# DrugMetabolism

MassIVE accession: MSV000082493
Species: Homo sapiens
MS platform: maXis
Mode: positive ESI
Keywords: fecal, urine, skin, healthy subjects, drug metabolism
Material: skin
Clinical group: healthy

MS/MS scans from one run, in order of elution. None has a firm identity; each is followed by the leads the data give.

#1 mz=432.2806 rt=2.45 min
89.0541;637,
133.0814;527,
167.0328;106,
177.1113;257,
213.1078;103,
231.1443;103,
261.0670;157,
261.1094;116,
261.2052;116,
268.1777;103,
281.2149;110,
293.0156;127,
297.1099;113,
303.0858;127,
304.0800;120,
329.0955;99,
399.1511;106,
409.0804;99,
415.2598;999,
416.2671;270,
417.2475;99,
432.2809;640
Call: Ion formula probably C18H42NO10+. Another ion of the same compound would help confirm this.

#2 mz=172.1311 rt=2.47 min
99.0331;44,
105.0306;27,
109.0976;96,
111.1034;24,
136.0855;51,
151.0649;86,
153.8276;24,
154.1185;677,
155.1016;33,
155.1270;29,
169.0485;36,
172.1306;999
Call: Composition C9H18NO2+; not identified further. A better scan would help confirm this.

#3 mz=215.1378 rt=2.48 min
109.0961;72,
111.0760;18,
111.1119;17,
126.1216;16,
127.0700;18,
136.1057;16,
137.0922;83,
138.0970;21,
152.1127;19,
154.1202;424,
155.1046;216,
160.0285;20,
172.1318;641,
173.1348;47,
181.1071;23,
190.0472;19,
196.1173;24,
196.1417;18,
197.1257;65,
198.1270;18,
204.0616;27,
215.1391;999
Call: Tentatively Dethiobiotin, CC1NC(=O)NC1CCCCCC(=O)O (C10H18N2O3, [M+H]+). A better scan would help confirm this. (p = 0.69).
Peaks: 137.0922 C4H13N2O3+ (loss of C6H6) | 155.1046 C9H15O2+ (loss of CH4N2O) | 172.1318 C9H18NO2+ (loss of HNCO) | 197.1257 C10H17N2O2+ (loss of H2O) | 215.1391 C10H19N2O3+ (precursor)
Possible structures for C10H18N2O3 [M+H]+ (probability): 69% Dethiobiotin, CC1NC(=O)NC1CCCCCC(=O)O | 31% other

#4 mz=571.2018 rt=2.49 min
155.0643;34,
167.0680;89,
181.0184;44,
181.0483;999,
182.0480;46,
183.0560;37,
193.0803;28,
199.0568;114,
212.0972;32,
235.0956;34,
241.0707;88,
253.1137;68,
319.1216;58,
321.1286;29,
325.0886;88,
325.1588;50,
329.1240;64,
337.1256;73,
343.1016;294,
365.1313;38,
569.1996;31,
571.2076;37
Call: Ion C26H35O14+, likely [M+H]+ of C26H34O14; structure open. Likely class: Tannins. A better scan would help confirm this. (p = 0.93).
Peaks: 167.0680 C9H11O3+ | 181.0483 C9H9O4+ | 241.0707 C11H13O6+ | 319.1216 C10H23O11+ | 325.0886 C15H17O8+ | 325.1588 C24H21O+ | 329.1240 C15H21O8+ | 337.1256 C17H21O7+ | 343.1016 C15H19O9+

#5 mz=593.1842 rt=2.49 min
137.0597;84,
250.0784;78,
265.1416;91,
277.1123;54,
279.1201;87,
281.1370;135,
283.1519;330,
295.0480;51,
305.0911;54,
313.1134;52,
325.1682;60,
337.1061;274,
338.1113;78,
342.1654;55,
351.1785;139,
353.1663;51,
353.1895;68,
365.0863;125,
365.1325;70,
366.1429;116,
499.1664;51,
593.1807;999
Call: Ion C26H34NaO14+, likely [M+Na]+ of C26H34O14; structure open. Another ion of the same compound would help confirm this. (p = 0.74).
Peaks: 137.0597 C8H9O2+ | 313.1134 C11H21O10+ | 365.1325 C20H22NaO5+ | 593.1807 C26H34NaO14+ (precursor)

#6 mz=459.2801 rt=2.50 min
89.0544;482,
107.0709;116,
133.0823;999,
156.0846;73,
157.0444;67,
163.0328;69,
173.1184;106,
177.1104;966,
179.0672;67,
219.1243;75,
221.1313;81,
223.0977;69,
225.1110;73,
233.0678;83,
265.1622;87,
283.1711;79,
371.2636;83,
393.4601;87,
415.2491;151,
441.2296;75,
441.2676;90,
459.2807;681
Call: Composition C20H43O11+; not identified further. A better scan would help confirm this.

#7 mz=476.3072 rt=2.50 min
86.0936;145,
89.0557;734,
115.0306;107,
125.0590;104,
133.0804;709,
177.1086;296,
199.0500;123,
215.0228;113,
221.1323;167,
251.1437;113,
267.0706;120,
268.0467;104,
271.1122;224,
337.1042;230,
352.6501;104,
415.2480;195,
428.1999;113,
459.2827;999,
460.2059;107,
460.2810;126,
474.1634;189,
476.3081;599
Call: Tentatively decaethylene glycol, OCCOCCOCCOCCOCCOCCOCCOCCOCCOCCO (C20H42O11, [M+NH4]+). Some main peaks are unassigned, so the spectrum may be mixed.

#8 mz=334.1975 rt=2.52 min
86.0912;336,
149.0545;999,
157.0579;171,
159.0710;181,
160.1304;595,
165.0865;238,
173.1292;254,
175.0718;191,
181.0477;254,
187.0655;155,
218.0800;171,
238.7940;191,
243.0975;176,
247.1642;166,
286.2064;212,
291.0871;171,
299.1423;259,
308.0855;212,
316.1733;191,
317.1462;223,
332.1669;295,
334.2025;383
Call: Composition C14H28N3O6+; not identified further. A better scan would help confirm this.

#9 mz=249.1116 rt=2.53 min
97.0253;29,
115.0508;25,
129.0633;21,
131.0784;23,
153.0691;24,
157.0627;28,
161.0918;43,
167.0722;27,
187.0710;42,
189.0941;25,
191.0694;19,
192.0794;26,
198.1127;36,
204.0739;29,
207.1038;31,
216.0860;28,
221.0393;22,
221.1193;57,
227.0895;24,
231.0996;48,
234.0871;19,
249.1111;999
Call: Composition C14H17O4+; not identified further. A better scan would help confirm this.

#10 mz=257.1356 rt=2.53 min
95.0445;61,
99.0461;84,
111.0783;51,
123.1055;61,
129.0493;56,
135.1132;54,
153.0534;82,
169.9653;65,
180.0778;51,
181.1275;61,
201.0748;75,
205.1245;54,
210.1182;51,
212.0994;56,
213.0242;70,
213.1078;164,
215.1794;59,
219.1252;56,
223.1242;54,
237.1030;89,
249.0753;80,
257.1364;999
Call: Neutral losses: C6H10O4 to 111.0783. No formula scored well. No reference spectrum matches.

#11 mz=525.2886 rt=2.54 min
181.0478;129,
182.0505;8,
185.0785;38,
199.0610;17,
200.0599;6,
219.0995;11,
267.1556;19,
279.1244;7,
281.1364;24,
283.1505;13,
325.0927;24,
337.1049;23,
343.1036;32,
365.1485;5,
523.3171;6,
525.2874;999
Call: Likely undecaethylene glycol, OCCOCCOCCOCCOCCOCCOCCOCCOCCOCCOCCO (C22H46O12, [M+Na]+). Likely class: Organooxygen compounds. Another ion of the same compound would help confirm this. (p = 0.77).
Peaks: 199.0610 C9H11O5+ | 279.1244 C15H19O5+ | 525.2874 C22H46NaO12+ (precursor)

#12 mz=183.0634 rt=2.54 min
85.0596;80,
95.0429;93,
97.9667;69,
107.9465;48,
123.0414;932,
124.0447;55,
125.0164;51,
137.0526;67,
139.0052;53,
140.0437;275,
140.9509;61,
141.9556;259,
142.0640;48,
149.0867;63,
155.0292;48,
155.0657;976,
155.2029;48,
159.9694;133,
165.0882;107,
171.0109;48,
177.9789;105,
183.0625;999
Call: Ion formula probably C9H11O4+. A better scan would help confirm this.

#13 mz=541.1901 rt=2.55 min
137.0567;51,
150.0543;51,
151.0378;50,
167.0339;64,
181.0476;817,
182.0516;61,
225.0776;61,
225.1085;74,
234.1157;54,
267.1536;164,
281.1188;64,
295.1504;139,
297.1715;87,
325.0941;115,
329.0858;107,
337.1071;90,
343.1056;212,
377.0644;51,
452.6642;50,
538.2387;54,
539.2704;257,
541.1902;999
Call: Ion formula probably C23H34NaO13+. Another ion of the same compound would help confirm this. (p = 0.64).
Peaks: 137.0567 C6H10NaO2+ | 151.0378 C8H7O3+ | 167.0339 C8H7O4+ | 225.1085 C10H18NaO4+ | 267.1536 C13H24NaO4+ | 297.1715 C16H25O5+ | 377.0644 C12H18NaO12+ | 541.1902 C23H34NaO13+ (precursor)

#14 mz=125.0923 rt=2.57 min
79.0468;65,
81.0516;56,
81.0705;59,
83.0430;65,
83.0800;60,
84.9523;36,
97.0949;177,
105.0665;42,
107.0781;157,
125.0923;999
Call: Ion formula probably C6H14NaO+. A better scan would help confirm this.

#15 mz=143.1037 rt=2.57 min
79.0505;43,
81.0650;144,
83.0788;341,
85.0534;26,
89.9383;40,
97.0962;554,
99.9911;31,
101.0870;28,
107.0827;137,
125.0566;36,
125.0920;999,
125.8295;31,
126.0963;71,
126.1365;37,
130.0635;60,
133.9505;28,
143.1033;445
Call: Neutral losses: H2O to 125.0920, 2 H2O to 107.0827. No formula scored well. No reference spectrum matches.

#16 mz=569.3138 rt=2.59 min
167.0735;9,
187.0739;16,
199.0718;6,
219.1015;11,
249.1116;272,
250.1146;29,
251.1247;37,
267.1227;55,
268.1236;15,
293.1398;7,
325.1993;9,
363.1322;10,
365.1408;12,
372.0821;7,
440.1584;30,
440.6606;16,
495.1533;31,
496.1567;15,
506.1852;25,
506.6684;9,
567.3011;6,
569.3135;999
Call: Likely dodecaethylene glycol, OCCOCCOCCOCCOCCOCCOCCOCCOCCOCCOCCOCCO (C24H50O13, [M+Na]+). Likely class: Organooxygen compounds. Another ion of the same compound would help confirm this. (p = 0.77).
Peaks: 219.1015 C13H15O3+ | 249.1116 C14H17O4+ | 267.1227 C14H19O5+ | 365.1408 C13H26NaO10+ | 569.3135 C24H50NaO13+ (precursor)

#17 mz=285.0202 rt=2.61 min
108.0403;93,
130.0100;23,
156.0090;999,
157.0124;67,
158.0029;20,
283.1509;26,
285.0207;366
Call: Likely Sulfachloropyridazine, Nc1ccc(S(=O)(=O)Nc2ccc(Cl)nn2)cc1 (C10H9ClN4O2S, [M+H]+). Likely class: Benzene and substituted derivatives. (p = 0.89).
Possible structures for C10H9ClN4O2S [M+H]+ (probability): 89% Sulfachloropyridazine, Nc1ccc(S(=O)(=O)Nc2ccc(Cl)nn2)cc1 | 4% Sulfaclozine, Nc1ccc(S(=O)(=O)Nc2cncc(Cl)n2)cc1 | 7% other

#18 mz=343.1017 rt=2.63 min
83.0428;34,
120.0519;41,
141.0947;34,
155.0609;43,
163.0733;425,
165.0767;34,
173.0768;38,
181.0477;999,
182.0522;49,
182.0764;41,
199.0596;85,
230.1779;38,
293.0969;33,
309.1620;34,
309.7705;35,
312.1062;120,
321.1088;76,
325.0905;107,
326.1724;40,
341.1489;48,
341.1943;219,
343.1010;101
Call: Composition C15H19O9+; not identified further. A better scan would help confirm this. (p = 0.95).
Peaks: 163.0733 C10H11O2+ | 181.0477 C9H9O4+ | 199.0596 C9H11O5+ | 325.0905 C15H17O8+ (loss of H2O) | 343.1010 C15H19O9+ (precursor)
Possible structures for C15H20O10 [M+H-H2O]+ (probability): 27% COc1cc(C(=O)OCC2OC(O)C(O)C(O)C2O)cc(OC)c1O | 6% Benzoic acid + 1O, 2MeO, O-Hex, COc1cc(C(=O)OC2OC(CO)C(O)C(O)C2O)cc(OC)c1O | 67% other

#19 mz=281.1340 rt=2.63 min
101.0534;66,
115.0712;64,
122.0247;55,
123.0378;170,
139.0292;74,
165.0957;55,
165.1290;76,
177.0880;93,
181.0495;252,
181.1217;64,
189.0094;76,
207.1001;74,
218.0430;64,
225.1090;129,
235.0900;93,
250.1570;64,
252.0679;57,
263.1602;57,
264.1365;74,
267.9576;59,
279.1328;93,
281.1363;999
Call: Neutral losses: C2H6O to 235.0900. No formula scored well. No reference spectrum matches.

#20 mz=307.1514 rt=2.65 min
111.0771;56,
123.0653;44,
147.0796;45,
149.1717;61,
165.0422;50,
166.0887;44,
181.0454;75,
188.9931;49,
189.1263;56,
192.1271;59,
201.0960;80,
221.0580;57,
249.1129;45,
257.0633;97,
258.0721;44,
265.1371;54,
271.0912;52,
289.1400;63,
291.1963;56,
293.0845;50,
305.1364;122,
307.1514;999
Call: Ion formula probably C17H23O5+. A better scan would help confirm this.

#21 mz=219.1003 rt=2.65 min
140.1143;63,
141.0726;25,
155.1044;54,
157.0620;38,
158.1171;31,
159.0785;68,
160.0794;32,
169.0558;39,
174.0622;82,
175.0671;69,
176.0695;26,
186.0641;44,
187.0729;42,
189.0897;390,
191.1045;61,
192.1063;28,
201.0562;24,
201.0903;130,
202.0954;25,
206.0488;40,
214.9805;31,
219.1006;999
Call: Ion formula probably C13H15O3+. (p = 0.71).
Peaks: 159.0785 C11H11O+ (loss of C2H4O2) | 187.0729 C12H11O2+ (loss of CH4O) | 189.0897 C12H13O2+ (loss of CH2O) | 191.1045 C12H15O2+ (loss of CO) | 201.0903 C13H13O2+ (loss of H2O) | 219.1006 C13H15O3+ (precursor)
Possible structures for C13H16O4 [M+H-H2O]+ (probability): 11% CC(=O)c1ccc2c(c1)C(O)C(C(C)(C)O)O2 | 89% other

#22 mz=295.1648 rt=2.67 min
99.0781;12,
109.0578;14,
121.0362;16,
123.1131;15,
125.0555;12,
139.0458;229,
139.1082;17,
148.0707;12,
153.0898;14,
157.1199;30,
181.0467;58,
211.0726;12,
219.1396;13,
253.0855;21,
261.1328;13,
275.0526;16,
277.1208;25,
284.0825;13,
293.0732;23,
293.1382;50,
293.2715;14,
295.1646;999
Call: Ion formula probably C15H23N2O4+. A better scan would help confirm this.
